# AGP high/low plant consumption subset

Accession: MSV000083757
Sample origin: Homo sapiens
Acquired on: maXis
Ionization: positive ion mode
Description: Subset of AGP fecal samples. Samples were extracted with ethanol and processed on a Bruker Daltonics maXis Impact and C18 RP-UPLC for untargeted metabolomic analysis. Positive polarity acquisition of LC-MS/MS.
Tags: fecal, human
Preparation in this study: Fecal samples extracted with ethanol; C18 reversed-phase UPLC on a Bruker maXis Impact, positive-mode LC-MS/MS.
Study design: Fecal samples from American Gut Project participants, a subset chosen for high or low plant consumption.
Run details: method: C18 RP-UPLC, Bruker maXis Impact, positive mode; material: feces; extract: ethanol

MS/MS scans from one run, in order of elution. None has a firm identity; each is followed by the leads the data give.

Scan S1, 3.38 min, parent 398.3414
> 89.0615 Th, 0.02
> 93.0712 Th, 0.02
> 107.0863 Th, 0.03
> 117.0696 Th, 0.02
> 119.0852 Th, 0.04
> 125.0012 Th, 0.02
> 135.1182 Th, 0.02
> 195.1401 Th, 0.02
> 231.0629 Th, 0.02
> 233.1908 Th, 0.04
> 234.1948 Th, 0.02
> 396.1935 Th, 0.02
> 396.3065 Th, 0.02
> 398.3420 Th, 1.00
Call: Composition C27H44NO+; not identified further.

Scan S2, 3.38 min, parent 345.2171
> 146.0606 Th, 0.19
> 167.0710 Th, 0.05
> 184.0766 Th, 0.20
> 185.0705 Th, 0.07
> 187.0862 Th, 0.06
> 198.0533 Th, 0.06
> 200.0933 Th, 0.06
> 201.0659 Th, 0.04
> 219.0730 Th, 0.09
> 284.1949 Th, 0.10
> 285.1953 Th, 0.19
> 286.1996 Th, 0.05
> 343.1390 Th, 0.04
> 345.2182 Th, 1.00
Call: Losses from the precursor: C2H4O2 to 285.1953. Low-mass fragments fit 167.0710 C9H11O3+. Formula candidates: C20H29N2O3+, score 0.42.

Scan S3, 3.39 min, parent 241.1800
> 79.0539 Th, 0.02 C6H7+
> 81.0718 Th, 0.06
> 95.0864 Th, 0.02 C7H11+
> 97.1022 Th, 0.03 C7H13+
> 111.0460 Th, 0.02
> 121.1020 Th, 0.06 C9H13+
> 123.1170 Th, 0.02 C9H15+
> 135.1187 Th, 0.03
> 141.1284 Th, 0.32 C9H17O+
> 177.1619 Th, 0.05
> 181.1596 Th, 0.17 C12H21O+
> 199.1676 Th, 0.04
> 205.1607 Th, 0.02
> 241.1794 Th, 1.00 C14H25O3+ (precursor)
Call: Best ion formula, uncertain: C14H25O3+. The call may need more than this one scan.
Candidates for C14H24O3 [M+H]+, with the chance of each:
CCCCCCCCC(=O)CC1CCC(=O)O1 (in silico) (14%)
something else (86%)

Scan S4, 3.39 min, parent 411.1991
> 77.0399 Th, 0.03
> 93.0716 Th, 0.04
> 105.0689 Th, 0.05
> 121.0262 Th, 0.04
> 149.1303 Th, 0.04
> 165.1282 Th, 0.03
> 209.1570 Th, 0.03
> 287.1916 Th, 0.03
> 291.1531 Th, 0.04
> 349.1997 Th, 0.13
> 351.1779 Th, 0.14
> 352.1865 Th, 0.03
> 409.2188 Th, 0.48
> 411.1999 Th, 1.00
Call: Best ion formula, uncertain: C19H32NaO8+.

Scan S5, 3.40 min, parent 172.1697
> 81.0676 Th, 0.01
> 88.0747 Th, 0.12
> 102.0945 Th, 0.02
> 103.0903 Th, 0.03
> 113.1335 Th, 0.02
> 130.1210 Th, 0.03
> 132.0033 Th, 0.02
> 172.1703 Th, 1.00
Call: Composition C10H22NO+; not identified further.

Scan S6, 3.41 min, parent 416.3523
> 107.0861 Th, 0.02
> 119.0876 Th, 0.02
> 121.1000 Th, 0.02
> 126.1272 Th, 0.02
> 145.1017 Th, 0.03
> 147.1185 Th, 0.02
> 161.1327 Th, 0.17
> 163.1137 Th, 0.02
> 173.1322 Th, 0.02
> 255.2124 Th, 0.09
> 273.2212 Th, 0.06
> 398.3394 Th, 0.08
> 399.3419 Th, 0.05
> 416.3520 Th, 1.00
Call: Composition C27H46NO2+; not identified further. This scan alone may not settle the call.

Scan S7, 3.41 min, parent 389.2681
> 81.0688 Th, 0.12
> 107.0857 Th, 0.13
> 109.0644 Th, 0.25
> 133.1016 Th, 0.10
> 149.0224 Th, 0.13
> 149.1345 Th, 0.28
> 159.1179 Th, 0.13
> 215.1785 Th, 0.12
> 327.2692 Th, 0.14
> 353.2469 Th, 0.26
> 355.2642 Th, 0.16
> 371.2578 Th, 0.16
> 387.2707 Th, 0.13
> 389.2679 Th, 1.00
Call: Composition C24H37O4+; not identified further.

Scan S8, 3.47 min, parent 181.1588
> 91.0523 Th, 0.03
> 95.0866 Th, 0.10
> 97.1022 Th, 0.16 C7H13+
> 107.0854 Th, 0.08 C8H11+
> 109.1005 Th, 0.06 C8H13+
> 111.0895 Th, 0.04
> 111.1178 Th, 0.03 C8H15+
> 121.1019 Th, 0.10 C9H13+
> 125.0983 Th, 0.05
> 137.1355 Th, 0.06
> 139.1476 Th, 0.03 C10H19+
> 163.1476 Th, 0.39 C12H19+
> 177.9799 Th, 0.03
> 181.1586 Th, 1.00 C12H21O+ (precursor)
Call: [M+H-H2O]+ of C12H22O2; probably 5-Dodecanolide, CCCCCCCC1CCCC(=O)O1 or a near isomer. This scan alone may not settle the call.

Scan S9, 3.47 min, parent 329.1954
> 79.0545 Th, 0.13 C6H7+
> 81.0721 Th, 0.09
> 93.0702 Th, 0.22 C7H9+
> 95.0825 Th, 0.04
> 105.0700 Th, 0.06 C8H9+
> 107.0859 Th, 0.33 C8H11+
> 121.1007 Th, 0.18 C9H13+
> 149.1328 Th, 1.00 C11H17+
> 150.1351 Th, 0.07
> 167.1453 Th, 0.05
> 269.1783 Th, 0.04
> 327.2727 Th, 0.03
Call: Likely formula C17H28O6 ([M+H]+, ion C17H29O6+).

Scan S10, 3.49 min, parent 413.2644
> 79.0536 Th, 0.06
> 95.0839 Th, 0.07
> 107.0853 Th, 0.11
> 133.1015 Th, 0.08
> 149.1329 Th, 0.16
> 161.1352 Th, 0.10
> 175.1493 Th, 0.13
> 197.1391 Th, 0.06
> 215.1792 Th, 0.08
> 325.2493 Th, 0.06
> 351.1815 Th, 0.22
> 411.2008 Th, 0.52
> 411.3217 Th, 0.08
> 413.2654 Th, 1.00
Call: Best ion formula, uncertain: C24H38NaO4+. This ion alone may not settle the call.

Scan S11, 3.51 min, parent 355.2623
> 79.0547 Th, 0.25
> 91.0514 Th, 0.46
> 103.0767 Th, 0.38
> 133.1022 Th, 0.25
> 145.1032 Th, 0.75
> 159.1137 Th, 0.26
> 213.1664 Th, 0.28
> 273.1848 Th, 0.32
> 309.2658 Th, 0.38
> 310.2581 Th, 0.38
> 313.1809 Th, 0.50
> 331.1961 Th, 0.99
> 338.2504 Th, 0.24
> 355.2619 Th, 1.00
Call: Best ion formula, uncertain: C24H35O2+. Much of the strong signal is not assigned to this ion.

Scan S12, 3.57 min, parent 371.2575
> 119.0863 Th, 0.10 C9H11+
> 145.1001 Th, 0.34
> 147.1165 Th, 0.49 C11H15+
> 157.0990 Th, 0.11
> 159.1167 Th, 0.11 C12H15+
> 165.1257 Th, 0.09
> 199.1483 Th, 0.12 C15H19+
> 213.1618 Th, 0.11
> 307.2408 Th, 0.13 C23H31+
> 325.2518 Th, 1.00 C23H33O+
> 326.2537 Th, 0.17
> 335.2343 Th, 0.14
> 353.2453 Th, 0.33
> 371.2567 Th, 0.80 C24H35O3+ (precursor)
Call: Best ion formula, uncertain: C24H35O3+. This scan alone may not settle the call.

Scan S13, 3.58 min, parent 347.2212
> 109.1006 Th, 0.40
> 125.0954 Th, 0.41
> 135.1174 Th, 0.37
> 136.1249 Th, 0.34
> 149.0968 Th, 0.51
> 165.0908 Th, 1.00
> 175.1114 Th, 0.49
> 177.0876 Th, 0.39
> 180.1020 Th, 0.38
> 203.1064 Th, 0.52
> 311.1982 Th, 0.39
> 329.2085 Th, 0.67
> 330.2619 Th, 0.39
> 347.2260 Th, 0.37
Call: Composition C21H31O4+; not identified further.

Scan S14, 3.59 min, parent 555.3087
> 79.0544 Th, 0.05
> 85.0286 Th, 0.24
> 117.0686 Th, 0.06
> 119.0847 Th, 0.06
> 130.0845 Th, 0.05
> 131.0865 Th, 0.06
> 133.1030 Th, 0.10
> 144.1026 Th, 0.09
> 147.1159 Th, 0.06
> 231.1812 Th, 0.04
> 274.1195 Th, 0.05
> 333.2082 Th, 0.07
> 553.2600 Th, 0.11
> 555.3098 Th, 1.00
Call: Low-mass fragments fit 144.1026 C7H14NO2+, 85.0286 C4H5O2+, 79.0544 C6H7+.

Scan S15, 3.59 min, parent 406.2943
> 79.0546 Th, 0.18 C6H7+
> 123.0800 Th, 0.17 C8H11O+
> 145.1014 Th, 0.15 C11H13+
> 147.1174 Th, 0.41 C11H15+
> 151.0746 Th, 0.95 C9H11O2+
> 189.1633 Th, 0.19 C14H21+
> 191.1073 Th, 0.22 C12H15O2+
> 213.1718 Th, 0.17
> 267.1950 Th, 0.16 C16H27O3+
> 325.2568 Th, 0.16
> 371.2610 Th, 1.00
> 389.2672 Th, 0.15 C24H37O4+
> 390.2672 Th, 0.22
> 404.2921 Th, 0.43
Call: Best ion formula, uncertain: C24H40NO4+.
Candidates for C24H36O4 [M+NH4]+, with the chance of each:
3,12-Diketocholanic acid, CC(CCC(=O)O)C1CCC2C3CCC4CC(=O)CCC4(C)C3CC(=O)C12C (24%)
3,7-Diketocholanic acid, CC(CCC(=O)O)C1CCC2C3C(=O)CC4CC(=O)CCC4(C)C3CCC12C (5%)
3,6-Diketocholanic acid, CC(CCC(=O)O)C1CCC2C3CC(=O)C4CC(=O)CCC4(C)C3CCC12C (4%)
something else (67%)

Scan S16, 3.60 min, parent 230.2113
> 86.0607 Th, 0.01
> 90.0572 Th, 0.02
> 184.2038 Th, 0.03
> 202.2159 Th, 0.37 C12H28NO+
> 203.2215 Th, 0.03
> 212.1998 Th, 0.13
> 230.2112 Th, 1.00 C13H28NO2+ (precursor)
Call: Best ion formula, uncertain: C13H28NO2+. This scan alone may not settle the call.

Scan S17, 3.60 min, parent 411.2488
> 115.0571 Th, 0.11
> 119.0858 Th, 1.00 C9H11+
> 131.0818 Th, 0.11
> 133.1014 Th, 0.16 C10H13+
> 135.0830 Th, 0.11
> 161.1304 Th, 0.14
> 292.2058 Th, 0.11
> 294.2195 Th, 0.29 C18H30O3+•
> 295.2251 Th, 0.18 C16H32NaO3+
> 349.1977 Th, 0.12
> 409.2191 Th, 0.59
> 409.2656 Th, 0.20
> 409.2928 Th, 0.14
> 411.2469 Th, 0.85 C24H36NaO4+ (precursor)
Call: Best ion formula, uncertain: C24H36NaO4+. This scan alone may not settle the call.

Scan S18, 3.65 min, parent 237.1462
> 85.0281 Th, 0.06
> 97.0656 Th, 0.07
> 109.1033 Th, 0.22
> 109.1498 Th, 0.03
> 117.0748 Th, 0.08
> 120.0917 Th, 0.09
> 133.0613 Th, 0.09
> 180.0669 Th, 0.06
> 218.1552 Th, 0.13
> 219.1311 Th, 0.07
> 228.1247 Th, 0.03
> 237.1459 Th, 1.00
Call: Composition C12H22NaO3+; not identified further. This ion alone may not settle the call.

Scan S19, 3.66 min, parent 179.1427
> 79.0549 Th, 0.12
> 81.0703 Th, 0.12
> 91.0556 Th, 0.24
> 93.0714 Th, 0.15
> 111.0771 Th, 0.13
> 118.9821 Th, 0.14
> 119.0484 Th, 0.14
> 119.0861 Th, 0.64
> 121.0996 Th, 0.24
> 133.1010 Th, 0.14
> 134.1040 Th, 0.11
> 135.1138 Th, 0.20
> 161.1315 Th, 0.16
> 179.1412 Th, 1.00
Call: Losses from the precursor: H2O to 161.1315, C2H6O to 133.1010. Low-mass fragments fit 133.1010 C10H13+, 119.0861 C9H11+, 81.0703 C6H9+, 79.0549 C6H7+.

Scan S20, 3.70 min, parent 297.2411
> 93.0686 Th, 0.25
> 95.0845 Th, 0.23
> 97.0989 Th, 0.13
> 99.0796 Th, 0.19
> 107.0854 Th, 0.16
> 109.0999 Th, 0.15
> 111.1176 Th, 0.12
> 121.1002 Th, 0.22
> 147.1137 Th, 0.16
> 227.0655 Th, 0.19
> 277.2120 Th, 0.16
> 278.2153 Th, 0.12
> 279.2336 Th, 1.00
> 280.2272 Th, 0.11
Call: Composition C18H33O3+; not identified further. This scan alone may not settle the call.

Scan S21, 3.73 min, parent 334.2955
> 81.0690 Th, 0.02 C6H9+
> 88.0768 Th, 0.16
> 93.0712 Th, 0.02
> 104.0703 Th, 0.02 C4H10NO2+
> 109.1010 Th, 0.02 C8H13+
> 132.0998 Th, 0.02
> 162.1110 Th, 0.02
> 166.1090 Th, 0.02
> 242.2474 Th, 0.23 C15H32NO+
> 243.2542 Th, 0.02
> 286.2731 Th, 0.10 C17H36NO2+
> 287.2776 Th, 0.02
> 316.2776 Th, 0.02
> 334.2953 Th, 1.00 C18H40NO4+ (precursor)
Call: Best ion formula, uncertain: C18H40NO4+. This scan alone may not settle the call.

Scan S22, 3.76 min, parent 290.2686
> 85.1003 Th, 0.02 C6H13+
> 88.0766 Th, 0.09 C4H10NO+
> 90.8713 Th, 0.02
> 95.0812 Th, 0.01
> 118.0874 Th, 0.06
> 119.0883 Th, 0.03
> 122.0788 Th, 0.04
> 146.0735 Th, 0.02
> 162.1280 Th, 0.01
> 242.2469 Th, 0.22 C15H32NO+
> 243.2507 Th, 0.04
> 245.1572 Th, 0.01
> 272.2583 Th, 0.01 C16H34NO2+
> 290.2689 Th, 1.00 C16H36NO3+ (precursor)
Call: Likely formula C16H35NO3 ([M+H]+, ion C16H36NO3+).

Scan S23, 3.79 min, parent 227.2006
> 83.0857 Th, 0.32 C6H11+
> 95.0854 Th, 0.17 C7H11+
> 97.0650 Th, 0.16 C6H9O+
> 97.1005 Th, 0.22 C7H13+
> 109.1027 Th, 0.20
> 111.1167 Th, 0.15 C8H15+
> 121.1009 Th, 0.18 C9H13+
> 125.0959 Th, 0.28 C8H13O+
> 129.0921 Th, 0.14
> 135.1164 Th, 0.32
> 139.1109 Th, 0.16 C9H15O+
> 153.1274 Th, 0.19 C10H17O+
> 191.1793 Th, 1.00 C14H23+
> 209.1887 Th, 0.61
Call: Tentatively delta-Tetradecalactone, CCCCCCCCCC1CCCC(=O)O1 or a related isomer (C14H26O2, [M+H]+).
Candidates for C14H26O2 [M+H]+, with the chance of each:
delta-Tetradecalactone, CCCCCCCCCC1CCCC(=O)O1 (36%)
gamma-Tetradecalactone, CCCCCCCCCCC1CCC(=O)O1 (7%)
8-heptyloxocan-2-one, CCCCCCCC1CCCCCC(=O)O1 (4%)
something else (53%)

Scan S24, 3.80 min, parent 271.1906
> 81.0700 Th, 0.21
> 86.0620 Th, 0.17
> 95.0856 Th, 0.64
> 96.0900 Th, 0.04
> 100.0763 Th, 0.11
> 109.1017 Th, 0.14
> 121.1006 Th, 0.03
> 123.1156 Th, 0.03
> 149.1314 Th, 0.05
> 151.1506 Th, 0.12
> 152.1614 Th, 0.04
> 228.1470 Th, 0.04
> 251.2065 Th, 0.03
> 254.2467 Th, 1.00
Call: Composition C15H27O4+; not identified further. This scan alone may not settle the call. Much of the strong signal is not assigned to this ion.

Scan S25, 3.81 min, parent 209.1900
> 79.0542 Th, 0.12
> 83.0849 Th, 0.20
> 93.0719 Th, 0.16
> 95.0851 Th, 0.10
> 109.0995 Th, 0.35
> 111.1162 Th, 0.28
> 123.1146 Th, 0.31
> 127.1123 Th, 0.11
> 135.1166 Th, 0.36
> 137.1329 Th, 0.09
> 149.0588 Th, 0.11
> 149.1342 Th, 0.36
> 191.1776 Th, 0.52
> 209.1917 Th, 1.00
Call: Low-mass fragments fit 137.1329 C10H17+, 135.1166 C10H15+, 127.1123 C8H15O+, 111.1162 C8H15+, 95.0851 C7H11+, 83.0849 C6H11+, 79.0542 C6H7+.

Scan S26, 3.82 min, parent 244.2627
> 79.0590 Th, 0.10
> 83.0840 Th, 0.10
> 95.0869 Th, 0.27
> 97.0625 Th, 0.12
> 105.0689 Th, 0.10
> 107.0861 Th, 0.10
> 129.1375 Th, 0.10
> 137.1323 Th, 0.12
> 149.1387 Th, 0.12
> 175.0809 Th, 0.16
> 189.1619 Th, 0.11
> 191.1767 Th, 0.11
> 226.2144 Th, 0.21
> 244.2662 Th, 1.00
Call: Unassigned.

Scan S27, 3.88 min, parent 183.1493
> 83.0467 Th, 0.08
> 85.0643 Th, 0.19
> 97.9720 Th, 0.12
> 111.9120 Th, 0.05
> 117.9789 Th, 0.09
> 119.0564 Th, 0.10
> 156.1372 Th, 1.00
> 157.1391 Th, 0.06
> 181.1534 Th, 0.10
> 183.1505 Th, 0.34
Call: Composition C10H19N2O+; not identified further. This scan alone may not settle the call.

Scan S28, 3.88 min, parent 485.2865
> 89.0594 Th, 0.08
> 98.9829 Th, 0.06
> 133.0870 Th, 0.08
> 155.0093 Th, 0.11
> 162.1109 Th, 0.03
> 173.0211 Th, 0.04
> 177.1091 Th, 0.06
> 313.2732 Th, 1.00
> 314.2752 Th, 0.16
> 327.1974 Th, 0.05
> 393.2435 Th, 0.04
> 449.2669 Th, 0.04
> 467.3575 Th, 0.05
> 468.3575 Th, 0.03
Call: Low-mass fragments fit 89.0594 C4H9O2+. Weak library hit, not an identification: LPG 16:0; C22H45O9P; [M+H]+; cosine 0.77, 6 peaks.

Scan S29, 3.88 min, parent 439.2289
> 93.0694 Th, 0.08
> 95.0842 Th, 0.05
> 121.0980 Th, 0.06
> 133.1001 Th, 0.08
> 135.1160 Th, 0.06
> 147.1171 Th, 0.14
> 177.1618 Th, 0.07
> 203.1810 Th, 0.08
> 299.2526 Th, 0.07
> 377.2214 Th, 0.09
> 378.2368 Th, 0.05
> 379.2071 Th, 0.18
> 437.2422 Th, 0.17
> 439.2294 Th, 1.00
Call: Composition C21H36NaO8+; not identified further. This scan alone may not settle the call.
